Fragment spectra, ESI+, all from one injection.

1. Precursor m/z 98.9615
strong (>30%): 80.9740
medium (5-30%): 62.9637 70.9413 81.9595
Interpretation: Likely inorganic or metal-containing ion.

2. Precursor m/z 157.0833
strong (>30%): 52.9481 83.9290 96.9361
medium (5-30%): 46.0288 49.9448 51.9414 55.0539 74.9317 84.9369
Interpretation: Likely inorganic or metal-containing ion.

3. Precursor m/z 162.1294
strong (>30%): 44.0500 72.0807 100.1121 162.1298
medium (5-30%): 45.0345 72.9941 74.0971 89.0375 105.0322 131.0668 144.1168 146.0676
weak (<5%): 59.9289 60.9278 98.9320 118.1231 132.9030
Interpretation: By mass alone: 100.1121 C6H14N+, 72.0807 C4H10N+, 44.0500 C2H6N+. No confident formula. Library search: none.

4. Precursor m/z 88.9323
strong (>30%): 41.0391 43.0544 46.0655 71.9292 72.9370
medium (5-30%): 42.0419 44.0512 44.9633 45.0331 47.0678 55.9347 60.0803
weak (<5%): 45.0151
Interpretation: Reads as iron adduct ion (FeHO2+).

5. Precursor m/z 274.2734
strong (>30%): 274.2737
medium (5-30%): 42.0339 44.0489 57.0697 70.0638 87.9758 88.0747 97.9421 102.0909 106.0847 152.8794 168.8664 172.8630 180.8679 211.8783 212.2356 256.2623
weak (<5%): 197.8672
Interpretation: Ion formula C16H36NO2+; adduct and structure open.

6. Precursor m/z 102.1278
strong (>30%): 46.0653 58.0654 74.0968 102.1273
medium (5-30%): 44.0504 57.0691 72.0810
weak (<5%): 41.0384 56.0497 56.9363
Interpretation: Likely Triethylamine, CCN(CC)CC (C6H15N, [M+H]+).
Possible structures for C6H15N [M+H]+ (probability): Triethylamine, CCN(CC)CC: 0.80 | none of these: 0.20
Fragment ions: m/z 41.0384 C3H5+ (C3H11N lost) | m/z 44.0504 C2H6N+ (C4H10 lost) | m/z 46.0653 C2H8N+ (C4H8 lost) | m/z 57.0691 C4H9+ (C2H7N lost) | m/z 58.0654 C3H8N+ (C3H8 lost) | m/z 72.0810 C4H10N+ (C2H6 lost) | m/z 74.0968 C4H12N+ (C2H4 lost) | m/z 102.1273 C6H16N+ (precursor)

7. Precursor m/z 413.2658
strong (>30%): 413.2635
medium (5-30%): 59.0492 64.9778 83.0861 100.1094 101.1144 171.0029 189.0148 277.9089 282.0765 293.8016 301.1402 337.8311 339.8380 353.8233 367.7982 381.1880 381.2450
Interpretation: Tentative composition C24H38NaO4+.

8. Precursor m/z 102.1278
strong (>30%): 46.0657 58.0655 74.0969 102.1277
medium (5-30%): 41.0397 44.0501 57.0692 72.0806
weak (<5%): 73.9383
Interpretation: Likely Triethylamine, CCN(CC)CC (C6H15N, [M+H]+).
Possible structures for C6H15N [M+H]+ (probability): Triethylamine, CCN(CC)CC: 0.80 | none of these: 0.20
Fragment ions: m/z 44.0501 C2H6N+ (C4H10 lost) | m/z 46.0657 C2H8N+ (C4H8 lost) | m/z 57.0692 C4H9+ (C2H7N lost) | m/z 58.0655 C3H8N+ (C3H8 lost) | m/z 72.0806 C4H10N+ (C2H6 lost) | m/z 74.0969 C4H12N+ (C2H4 lost) | m/z 102.1277 C6H16N+ (precursor)

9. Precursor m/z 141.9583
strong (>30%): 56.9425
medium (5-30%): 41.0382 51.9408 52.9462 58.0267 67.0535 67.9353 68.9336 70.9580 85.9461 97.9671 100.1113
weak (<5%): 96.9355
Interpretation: Likely inorganic or metal-containing ion.

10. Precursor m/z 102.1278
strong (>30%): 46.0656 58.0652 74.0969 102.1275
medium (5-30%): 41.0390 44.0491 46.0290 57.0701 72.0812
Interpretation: Likely Triethylamine, CCN(CC)CC (C6H15N, [M+H]+). Class: Organonitrogen compounds.
Possible structures for C6H15N [M+H]+ (probability): Triethylamine, CCN(CC)CC: 0.80 | none of these: 0.20
Fragment ions: m/z 41.0390 C3H5+ (C3H11N lost) | m/z 44.0491 C2H6N+ (C4H10 lost) | m/z 46.0656 C2H8N+ (C4H8 lost) | m/z 57.0701 C4H9+ (C2H7N lost) | m/z 58.0652 C3H8N+ (C3H8 lost) | m/z 72.0812 C4H10N+ (C2H6 lost) | m/z 74.0969 C4H12N+ (C2H4 lost) | m/z 102.1275 C6H16N+ (precursor)

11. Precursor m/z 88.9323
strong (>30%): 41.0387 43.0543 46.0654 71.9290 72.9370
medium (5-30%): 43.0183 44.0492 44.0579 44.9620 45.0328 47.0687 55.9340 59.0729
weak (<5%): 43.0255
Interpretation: Reads as iron adduct ion (FeHO2+).

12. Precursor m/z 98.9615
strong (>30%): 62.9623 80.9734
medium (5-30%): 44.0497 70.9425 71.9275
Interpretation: Likely inorganic or metal-containing ion.

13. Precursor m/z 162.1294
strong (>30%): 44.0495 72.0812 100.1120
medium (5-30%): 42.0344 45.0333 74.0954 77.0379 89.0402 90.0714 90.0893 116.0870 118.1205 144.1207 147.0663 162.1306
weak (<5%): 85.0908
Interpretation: Neutral losses: C2H6O to 116.0870. By mass alone: 100.1120 C6H14N+, 74.0954 C4H12N+, 44.0495 C2H6N+, 42.0344 C2H4N+. No confident formula. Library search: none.

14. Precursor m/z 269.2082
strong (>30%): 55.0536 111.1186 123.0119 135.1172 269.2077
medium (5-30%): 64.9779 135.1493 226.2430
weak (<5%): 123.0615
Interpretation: By mass alone: 55.0536 C4H7+. No confident formula. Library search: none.

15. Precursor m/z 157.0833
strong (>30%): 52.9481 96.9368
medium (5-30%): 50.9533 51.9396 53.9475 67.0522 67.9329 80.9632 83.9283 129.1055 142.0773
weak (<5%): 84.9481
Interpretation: Likely inorganic or metal-containing ion.

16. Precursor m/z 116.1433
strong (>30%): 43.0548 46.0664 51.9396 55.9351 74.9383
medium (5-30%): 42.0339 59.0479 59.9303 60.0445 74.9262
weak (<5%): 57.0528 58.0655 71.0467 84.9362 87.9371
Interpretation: Ion formula C7H18N+; adduct and structure open. Some main peaks are unassigned, so the spectrum may be mixed.

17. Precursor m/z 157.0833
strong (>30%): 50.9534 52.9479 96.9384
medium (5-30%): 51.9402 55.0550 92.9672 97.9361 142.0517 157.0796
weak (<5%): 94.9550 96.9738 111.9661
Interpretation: Likely inorganic or metal-containing ion.

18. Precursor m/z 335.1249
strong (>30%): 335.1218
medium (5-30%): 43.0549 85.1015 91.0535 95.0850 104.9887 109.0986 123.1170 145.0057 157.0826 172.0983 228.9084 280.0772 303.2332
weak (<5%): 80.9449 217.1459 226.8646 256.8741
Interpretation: By mass alone: 123.1170 C9H15+, 95.0850 C7H11+, 91.0535 C7H7+, 85.1015 C6H13+, 43.0549 C3H7+. No confident formula. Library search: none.

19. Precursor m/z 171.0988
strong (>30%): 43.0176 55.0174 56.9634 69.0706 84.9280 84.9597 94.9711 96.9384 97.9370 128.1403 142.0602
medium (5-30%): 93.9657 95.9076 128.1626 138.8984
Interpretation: By mass alone: 142.0602 C5H8N3O2+. No confident formula. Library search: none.

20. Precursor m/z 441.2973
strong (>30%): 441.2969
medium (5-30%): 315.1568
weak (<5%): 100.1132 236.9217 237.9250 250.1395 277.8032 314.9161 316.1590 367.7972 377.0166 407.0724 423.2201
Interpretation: Tentative composition C26H42NaO4+. Class: Benzene and substituted derivatives.
Possible structures for C26H42O4 [M+Na]+ (probability): Diisononyl phthalate, CC(C)CCCCCCOC(=O)c1ccccc1C(=O)OCCCCCCC(C)C: 0.29 | bis(2,5-dimethylheptyl) benzene-1,2-dicarboxylate, CCC(C)CCC(C)COC(=O)c1ccccc1C(=O)OCC(C)CCC(C)CC: 0.05 | Bis(3,5,5-trimethylhexyl) phthalate, CC(CCOC(=O)c1ccccc1C(=O)OCCC(C)CC(C)(C)C)CC(C)(C)C: 0.05 | bis(2-ethylheptyl) benzene-1,2-dicarboxylate, CCCCCC(CC)COC(=O)c1ccccc1C(=O)OCC(CC)CCCCC: 0.04 | none of these: 0.57
Fragment ions: m/z 315.1568 C17H24NaO4+ (C9H18 lost) | m/z 441.2969 C26H42NaO4+ (precursor)

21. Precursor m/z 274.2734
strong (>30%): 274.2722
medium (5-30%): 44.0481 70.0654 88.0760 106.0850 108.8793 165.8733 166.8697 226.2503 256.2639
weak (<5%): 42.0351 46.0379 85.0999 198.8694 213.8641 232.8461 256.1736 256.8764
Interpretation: Ion formula C16H36NO2+; adduct and structure open.

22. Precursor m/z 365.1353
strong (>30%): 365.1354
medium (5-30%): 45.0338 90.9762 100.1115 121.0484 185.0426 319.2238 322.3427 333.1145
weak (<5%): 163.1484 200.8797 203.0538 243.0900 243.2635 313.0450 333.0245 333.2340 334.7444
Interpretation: By mass alone: 163.1484 C12H19+, 100.1115 C6H14N+, 45.0338 C2H5O+. No confident formula. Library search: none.

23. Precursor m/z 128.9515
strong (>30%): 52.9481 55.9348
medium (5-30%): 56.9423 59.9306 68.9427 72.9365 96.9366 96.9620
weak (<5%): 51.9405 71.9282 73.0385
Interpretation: Likely inorganic or metal-containing ion.

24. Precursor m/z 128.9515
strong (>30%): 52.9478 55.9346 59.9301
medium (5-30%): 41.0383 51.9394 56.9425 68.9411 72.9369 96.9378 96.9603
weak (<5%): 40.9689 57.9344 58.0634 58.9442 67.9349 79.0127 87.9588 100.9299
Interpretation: Likely inorganic or metal-containing ion.

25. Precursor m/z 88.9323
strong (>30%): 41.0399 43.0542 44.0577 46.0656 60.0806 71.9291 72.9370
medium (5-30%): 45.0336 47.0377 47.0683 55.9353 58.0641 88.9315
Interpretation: Reads as iron adduct ion (FeHO2+).

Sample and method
Source: Homo sapiens
Acquired on: 6545 Q-TOF LC/MS
Project: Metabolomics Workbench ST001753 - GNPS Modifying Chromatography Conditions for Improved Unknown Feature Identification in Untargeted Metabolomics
